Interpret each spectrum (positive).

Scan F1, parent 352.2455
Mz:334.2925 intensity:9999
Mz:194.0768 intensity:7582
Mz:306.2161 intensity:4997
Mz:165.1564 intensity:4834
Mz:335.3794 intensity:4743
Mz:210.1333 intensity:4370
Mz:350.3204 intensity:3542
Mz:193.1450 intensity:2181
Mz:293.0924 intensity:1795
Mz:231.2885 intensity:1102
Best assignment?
Best ion formula, uncertain: C18H35NNaO4+. This scan alone may not settle the call. Much of the strong signal is not assigned to this ion. Elutes at 18.3 min.

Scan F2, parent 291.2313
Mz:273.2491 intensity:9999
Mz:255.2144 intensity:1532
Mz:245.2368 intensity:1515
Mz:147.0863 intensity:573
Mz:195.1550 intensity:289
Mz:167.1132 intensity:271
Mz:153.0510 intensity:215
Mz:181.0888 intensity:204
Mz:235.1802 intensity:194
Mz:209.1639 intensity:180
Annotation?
Best ion formula, uncertain: C19H31O2+. Another ion of the same compound would help confirm this. Much of the strong signal is not assigned to this ion. Elutes at 18.1 min.

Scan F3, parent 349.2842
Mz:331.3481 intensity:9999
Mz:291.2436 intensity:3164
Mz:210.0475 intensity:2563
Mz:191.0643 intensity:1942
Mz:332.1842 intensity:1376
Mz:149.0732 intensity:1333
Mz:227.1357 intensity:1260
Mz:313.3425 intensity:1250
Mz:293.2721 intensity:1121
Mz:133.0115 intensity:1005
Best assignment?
Ion formula C21H37N2O2+; adduct and structure open. This scan alone may not settle the call. Much of the strong signal is not assigned to this ion. Elutes at 18.2 min.

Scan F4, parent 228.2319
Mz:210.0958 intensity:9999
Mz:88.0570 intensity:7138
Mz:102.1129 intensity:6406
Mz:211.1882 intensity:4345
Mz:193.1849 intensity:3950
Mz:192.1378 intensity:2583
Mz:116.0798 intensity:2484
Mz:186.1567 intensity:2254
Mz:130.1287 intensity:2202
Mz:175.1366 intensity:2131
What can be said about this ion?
Best ion formula, uncertain: C14H30NO+. This scan alone may not settle the call. Much of the strong signal is not assigned to this ion. Elutes at 18.2 min.

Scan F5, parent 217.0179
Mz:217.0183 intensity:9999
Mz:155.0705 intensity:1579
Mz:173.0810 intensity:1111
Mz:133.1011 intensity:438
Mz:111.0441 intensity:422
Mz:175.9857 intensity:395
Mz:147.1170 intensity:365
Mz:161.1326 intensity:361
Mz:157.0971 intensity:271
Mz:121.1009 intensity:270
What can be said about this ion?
Low-mass fragments fit 111.0441 C6H7O2+. Elutes at 18.1 min.

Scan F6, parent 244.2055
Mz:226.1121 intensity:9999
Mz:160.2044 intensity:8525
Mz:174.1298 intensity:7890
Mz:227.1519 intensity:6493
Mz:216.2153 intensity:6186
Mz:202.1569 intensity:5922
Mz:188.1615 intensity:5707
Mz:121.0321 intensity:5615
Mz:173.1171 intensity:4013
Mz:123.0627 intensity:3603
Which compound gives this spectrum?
Unassigned. Elutes at 18.3 min.

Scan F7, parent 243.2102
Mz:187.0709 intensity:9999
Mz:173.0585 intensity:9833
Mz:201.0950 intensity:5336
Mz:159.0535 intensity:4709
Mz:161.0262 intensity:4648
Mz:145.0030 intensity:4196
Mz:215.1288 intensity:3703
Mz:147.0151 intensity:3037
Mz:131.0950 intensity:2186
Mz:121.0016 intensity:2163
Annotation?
Best ion formula, uncertain: C18H27+. Another ion of the same compound would help confirm this. Much of the strong signal is not assigned to this ion. Elutes at 18.4 min.

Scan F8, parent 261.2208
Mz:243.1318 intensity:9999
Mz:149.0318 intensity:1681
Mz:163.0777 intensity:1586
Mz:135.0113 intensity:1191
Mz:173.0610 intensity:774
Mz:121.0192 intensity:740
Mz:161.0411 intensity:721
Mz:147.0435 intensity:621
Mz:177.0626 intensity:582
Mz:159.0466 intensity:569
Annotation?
Best ion formula, uncertain: C18H29O+. This scan alone may not settle the call. Much of the strong signal is not assigned to this ion. Elutes at 18.4 min.

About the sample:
Organism: Homo sapiens
Mass spectrometer: LTQ Orbitrap Velos
Time: 7 hours
Treatment: MERS-CoV delta16 mutant infection
Material: Calu-3 2B4 cells
Method: lipidomics, positive mode
Project: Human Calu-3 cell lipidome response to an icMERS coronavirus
